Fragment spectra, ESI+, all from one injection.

{"title": 1, "precursorCharge": "1+", "pepmass": 397.2358, "mz": [67.0546, 69.0703, 79.0545, 81.0701, 93.0700, 95.0857, 105.0700, 107.0856, 111.0442, 119.0857, 131.0857, 137.0599, 378.2644, 397.2364], "height": [99, 111, 93, 149, 147, 112, 87, 115, 84, 90, 84, 87, 85, 1000], "label": ["C5H7+", "C5H9+", "C6H7+", "C6H9+", "C7H9+", "C7H11+", "C8H9+", "C8H11+", "C6H7O2+", "C9H11+", "", "C8H9O2+", "", "precursor"]}
Best ion formula, uncertain: C23H34NaO4+. This ion alone may not settle the call. (p = 0.65). Retention 250 s.

{"title": 2, "precursorCharge": "1+", "pepmass": 365.2687, "mz": [69.0716, 81.0716, 93.0715, 95.0871, 97.0665, 107.0872, 109.0665, 121.1030, 165.1276, 179.1432, 181.1589, 329.2475, 347.2586, 365.2689], "height": [144, 213, 169, 161, 182, 188, 223, 213, 234, 168, 275, 250, 1000, 234], "label": ["", "", "", "", "", "", "", "", "C11H17O+", "C12H19O+", "C12H21O+", "C22H33O2+ (loss of 2 H2O)", "C22H35O3+ (loss of H2O)", "precursor"]}
Ion formula C22H37O4+; adduct and structure open. A better scan would help confirm this. (p = 0.97). Retention 252 s.

{"title": 3, "precursorCharge": "1+", "pepmass": 405.2611, "mz": [81.0686, 91.0527, 93.0683, 95.0839, 105.0682, 117.0680, 119.0838, 131.0838, 209.1150, 355.2632, 369.2411, 387.2513, 388.2539, 405.2622], "height": [53, 69, 58, 48, 72, 55, 68, 55, 55, 47, 222, 645, 71, 1000], "label": ["", "", "", "", "", "", "", "", "C10H18NaO3+", "", "", "C22H36NaO4+ (loss of H2O)", "", "precursor"]}
Best ion formula, uncertain: C22H38NaO5+. Likely class: Fatty Acyls. (p = 0.87). Retention 253 s.
Structure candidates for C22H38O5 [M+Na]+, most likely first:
  Unoprostone, CCCCCCCC(=O)CCC1C(O)CC(O)C1CC=CCCCC(=O)O: 22%
  not listed: 78%

{"title": 4, "precursorCharge": "1+", "pepmass": 313.1768, "mz": [57.0704, 67.0546, 71.0859, 81.0701, 83.0857, 95.0856, 107.0857, 109.1013, 129.0701, 137.0599, 249.1485, 267.1590, 281.1919, 313.1777], "height": [143, 83, 115, 141, 100, 169, 95, 118, 80, 373, 239, 305, 81, 1000], "label": ["C4H9+", "C5H7+", "C5H11+", "C6H9+", "C6H11+", "C7H11+", "C8H11+", "C8H13+", "C10H9+", "C8H9O2+", "C15H21O3+ (loss of C3H5Na)", "", "", "precursor"]}
Best ion formula, uncertain: C18H26NaO3+. (p = 0.64). Retention 254 s.

{"title": 5, "precursorCharge": "1+", "pepmass": 335.1828, "mz": [67.0546, 79.0545, 81.0701, 93.0699, 95.0856, 97.0649, 105.0700, 107.0856, 111.0441, 119.0856, 125.0598, 153.0548, 165.0911, 335.1828], "height": [252, 317, 368, 374, 236, 377, 225, 304, 542, 232, 700, 286, 247, 1000], "label": ["C5H7+", "C6H7+", "C6H9+", "C7H9+", "C7H11+", "C6H9O+", "C8H9+", "C8H11+", "C6H7O2+", "C9H11+", "C7H9O2+", "C8H9O3+", "C10H13O2+", "precursor"]}
Best ion formula, uncertain: C17H28NaO5+. This ion alone may not settle the call. (p = 0.74). Retention 254 s.

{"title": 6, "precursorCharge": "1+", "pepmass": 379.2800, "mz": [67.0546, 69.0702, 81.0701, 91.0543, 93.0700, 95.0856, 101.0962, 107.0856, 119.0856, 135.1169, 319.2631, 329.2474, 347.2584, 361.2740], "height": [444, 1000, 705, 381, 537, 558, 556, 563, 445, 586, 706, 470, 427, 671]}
Fragments with one fitting formula: 135.1169 C10H15+, 119.0856 C9H11+, 107.0856 C8H11+, 95.0856 C7H11+, 93.0700 C7H9+, 91.0543 C7H7+, 81.0701 C6H9+, 69.0702 C5H9+, 67.0546 C5H7+. Often a marker: 91.0543 (benzyl or tropylium); isomers are possible. Retention 254 s.

{"title": 7, "precursorCharge": "1+", "pepmass": 557.2993, "mz": [57.0704, 67.0546, 69.0702, 71.0859, 81.0701, 83.0857, 85.1013, 95.0856, 97.1013, 109.1013, 123.1169, 239.2371, 257.2475, 313.2733], "height": [410, 90, 101, 399, 214, 213, 263, 377, 121, 208, 117, 312, 83, 1000], "label": ["C4H9+", "C5H7+", "C5H9+", "C5H11+", "C6H9+", "C6H11+", "C6H13+", "C7H11+", "C7H13+", "C8H13+", "C9H15+", "C16H31O+", "C16H33O2+", "C19H37O3+"]}
Likely the lipid SQMG 16:0 (C25H48O11S, [M+H]+). (p = 0.73). Retention 255 s.

{"title": 8, "precursorCharge": "1+", "pepmass": 281.1742, "mz": [81.0701, 95.0856, 107.0856, 111.0441, 119.0855, 133.0649, 137.0599, 143.0856, 171.1167, 185.1324, 203.1434, 249.1486, 263.1792, 267.1590], "height": [173, 154, 211, 110, 113, 145, 1000, 121, 118, 112, 130, 365, 144, 404], "label": ["C6H9+", "C7H11+", "C8H11+", "C6H7O2+", "C9H11+", "C9H9O+", "C8H9O2+", "C11H11+", "C13H15+", "C14H17+ (loss of C2H8O4)", "C14H19O+ (loss of C2H6O3)", "C15H21O3+ (loss of CH4O)", "", "C15H23O4+ (loss of CH2)"]}
Likely formula C16H24O4 ([M+H]+, ion C16H25O4+). (p = 0.83). Retention 255 s.

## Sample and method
Source given for the study: environmental samples
Acquired on: Q Exactive
Preparation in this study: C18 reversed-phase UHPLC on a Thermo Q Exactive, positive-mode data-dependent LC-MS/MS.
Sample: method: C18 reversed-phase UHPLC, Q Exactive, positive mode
Data set: EMP 500 Metabolomics
